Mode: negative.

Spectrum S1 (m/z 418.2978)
{"mass": [74.023, 84.043, 88.038, 107.049, 119.049, 163.039, 180.066, 181.069, 192.158, 254.250, 266.249, 268.943, 283.264, 286.954, 304.965, 313.700, 374.307, 375.310, 418.298], "int": [2, 1, 2, 10, 2, 7, 100, 4, 1, 4, 4, 1, 1, 1, 5, 1, 17, 2, 32], "ann": ["", "", "", "C7H7O-", "", "C9H7O3-", "C9H10NO3-", "", "", "", "C17H32NO-", "", "", "", "", "", "C24H40NO2-", "", ""]}
Likely Tyr-C16:0, CCCCCCCCCCCCCCCC(=O)NC(Cc1ccc(O)cc1)C(=O)O or a close isomer (C25H41NO4, [M-H]-). Class: Carboxylic acids and derivatives. Estimated probability 0.82. Retention 823 s. CE 30.
Chance of each structure for C25H41NO4 [M-H]-: Tyr-C16:0, CCCCCCCCCCCCCCCC(=O)NC(Cc1ccc(O)cc1)C(=O)O, p=82% | not listed, p=18%

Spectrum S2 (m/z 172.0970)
{"mass": [59.012, 74.023, 89.039, 93.033, 101.013, 111.080, 116.070, 117.008, 119.961, 127.111, 127.889, 128.106, 130.086, 134.864, 136.862, 144.044, 145.015, 154.946, 165.154, 172.097], "int": [5, 33, 4, 27, 4, 29, 4, 8, 3, 18, 4, 7, 42, 4, 5, 5, 6, 100, 4, 54], "ann": ["C2H3O2-", "C2H4NO2-", "C7H5-", "C6H5O-", "", "C7H11O-", "", "", "", "", "", "C7H14NO-", "C6H12NO2-", "", "", "", "", "", "", "precursor"]}
Likely formula C8H15NO3 ([M-H]-, ion C8H14NO3-). Estimated probability 0.88. Retention 825 s. CE 30.
Chance of each structure for C8H15NO3 [M-H]-: N-acetyl-d-norleucine, CCCCC(NC(C)=O)C(=O)O, p=6% | N-acetyl-l-leucine, CC(=O)NC(CC(C)C)C(=O)O, p=5% | not listed, p=89%

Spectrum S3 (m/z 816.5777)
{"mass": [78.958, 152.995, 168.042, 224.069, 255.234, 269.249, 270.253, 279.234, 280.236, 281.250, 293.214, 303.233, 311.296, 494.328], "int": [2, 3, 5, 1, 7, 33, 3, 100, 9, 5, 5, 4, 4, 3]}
Best ion formula, uncertain: C44H83NO10P-. Estimated probability 0.53. Retention 828 s. CE 30.

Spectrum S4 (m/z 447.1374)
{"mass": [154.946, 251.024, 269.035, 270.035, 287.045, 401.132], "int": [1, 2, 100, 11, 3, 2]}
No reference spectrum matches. Tentative formulas, best first: C16H23N4O11- 0.27; C25H23N2O4S- 0.15. Retention 828 s. CE 30.

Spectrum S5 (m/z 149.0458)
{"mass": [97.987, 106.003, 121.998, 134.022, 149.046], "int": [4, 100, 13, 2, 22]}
Ion formula C5H9O5-; adduct and structure open. This ion alone may not settle the call. Some main peaks are unassigned, so the spectrum may be mixed. Retention 828 s. CE 30.

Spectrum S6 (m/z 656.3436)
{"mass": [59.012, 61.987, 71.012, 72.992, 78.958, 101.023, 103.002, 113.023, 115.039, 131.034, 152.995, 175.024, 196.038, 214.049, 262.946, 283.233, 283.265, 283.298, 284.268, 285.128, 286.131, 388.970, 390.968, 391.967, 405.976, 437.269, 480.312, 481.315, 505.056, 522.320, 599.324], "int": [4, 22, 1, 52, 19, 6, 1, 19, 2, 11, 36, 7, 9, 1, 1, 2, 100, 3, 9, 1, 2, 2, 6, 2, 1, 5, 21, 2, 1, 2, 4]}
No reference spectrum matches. Formula: undetermined. Neutral losses: C6H8O6 to 480.312. Fragments with one fitting formula: 72.992 C2HO3-. Retention 825 s. CE 30.

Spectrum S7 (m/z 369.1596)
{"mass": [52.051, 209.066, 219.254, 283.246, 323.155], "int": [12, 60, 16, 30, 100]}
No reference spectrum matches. Tentative formulas, best first: C16H25N4O4S- 0.09. Neutral losses: CH2O2 to 323.155. Retention 822 s. CE 30.

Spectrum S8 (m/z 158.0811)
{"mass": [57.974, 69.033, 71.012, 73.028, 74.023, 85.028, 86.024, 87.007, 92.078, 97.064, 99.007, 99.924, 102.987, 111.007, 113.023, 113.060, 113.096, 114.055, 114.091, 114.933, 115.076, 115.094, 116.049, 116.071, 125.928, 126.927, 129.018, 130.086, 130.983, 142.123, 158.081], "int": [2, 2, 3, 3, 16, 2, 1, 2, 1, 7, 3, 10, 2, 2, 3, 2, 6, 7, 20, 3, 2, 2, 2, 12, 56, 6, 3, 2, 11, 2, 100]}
Best ion formula, uncertain: C7H12NO3-. Retention 827 s. CE 30.

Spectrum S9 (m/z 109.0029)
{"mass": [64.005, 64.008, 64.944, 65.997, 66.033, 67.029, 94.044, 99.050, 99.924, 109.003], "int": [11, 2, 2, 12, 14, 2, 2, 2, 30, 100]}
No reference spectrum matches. Formula: undetermined. Neutral losses: HNCO to 65.997. Retention 825 s. CE 30.

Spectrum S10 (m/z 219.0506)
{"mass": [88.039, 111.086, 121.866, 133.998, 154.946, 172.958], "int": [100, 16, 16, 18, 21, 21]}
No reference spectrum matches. Tentative formulas, best first: C9H7N4O3- 0.52. Fragments with one fitting formula: 88.039 C3H6NO2-. Retention 823 s. CE 30.

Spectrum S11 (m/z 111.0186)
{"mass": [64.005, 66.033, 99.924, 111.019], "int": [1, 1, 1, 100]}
Best ion formula, uncertain: C4H3N2O2-. This ion alone may not settle the call. Retention 824 s. CE 30.

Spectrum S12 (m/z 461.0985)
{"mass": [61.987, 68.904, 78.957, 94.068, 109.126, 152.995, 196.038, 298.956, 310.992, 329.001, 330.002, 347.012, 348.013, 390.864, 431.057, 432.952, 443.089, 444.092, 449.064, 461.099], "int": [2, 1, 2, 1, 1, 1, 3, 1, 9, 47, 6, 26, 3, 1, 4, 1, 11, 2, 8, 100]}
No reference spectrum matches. Formula: undetermined. Neutral losses: H2O to 443.089. Retention 824 s. CE 30.

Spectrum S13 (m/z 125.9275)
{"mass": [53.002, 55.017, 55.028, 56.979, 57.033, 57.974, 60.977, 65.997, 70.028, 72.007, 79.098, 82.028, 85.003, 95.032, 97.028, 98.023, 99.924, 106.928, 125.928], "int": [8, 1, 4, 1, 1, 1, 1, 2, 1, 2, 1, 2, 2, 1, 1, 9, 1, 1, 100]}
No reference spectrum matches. Formula: undetermined. Retention 826 s. CE 30.

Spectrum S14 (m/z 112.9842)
{"mass": [57.033, 66.033, 68.994, 69.033, 71.012, 85.003, 85.028, 86.023, 97.930, 112.985], "int": [4, 4, 100, 3, 1, 17, 15, 1, 4, 6], "ann": ["", "", "CF3-", "", "", "", "", "", "", "precursor"]}
Likely Trifluoroacetic acid, O=C(O)C(F)(F)F (C2HF3O2, [M-H]-). Class: Carboxylic acids and derivatives. This scan alone may not settle the call. Estimated probability 0.77. Retention 826 s. CE 30.
Chance of each structure for C2HF3O2 [M-H]-: Trifluoroacetic acid, O=C(O)C(F)(F)F, p=77% | not listed, p=23%

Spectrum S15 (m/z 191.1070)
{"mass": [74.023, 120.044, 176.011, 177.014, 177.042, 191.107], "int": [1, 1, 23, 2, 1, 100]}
Best ion formula, uncertain: C12H15O2-. Retention 827 s. CE 30.

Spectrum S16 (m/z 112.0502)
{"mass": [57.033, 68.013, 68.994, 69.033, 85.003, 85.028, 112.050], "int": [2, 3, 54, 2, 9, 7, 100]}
Best ion formula, uncertain: C4H6N3O-. Retention 828 s. CE 30.

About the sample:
Source: Mus musculus
Acquired on: Thermo Q Exactive Orbitrap
Preparation in this study: 20 mg kidney homogenized in cold methanol with 2-chlorophenylalanine, filtered; HSS T3 reversed-phase UPLC, Q Exactive Orbitrap, positive and negative modes.
Study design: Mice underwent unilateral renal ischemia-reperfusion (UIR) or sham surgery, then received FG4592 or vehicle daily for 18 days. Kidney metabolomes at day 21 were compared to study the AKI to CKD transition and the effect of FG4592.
Method: negative mode
Time: day 21 after surgery
Material: kidney
Treatment: unilateral ischemia-reperfusion (UIR)
Strain: C57BL/6
Study: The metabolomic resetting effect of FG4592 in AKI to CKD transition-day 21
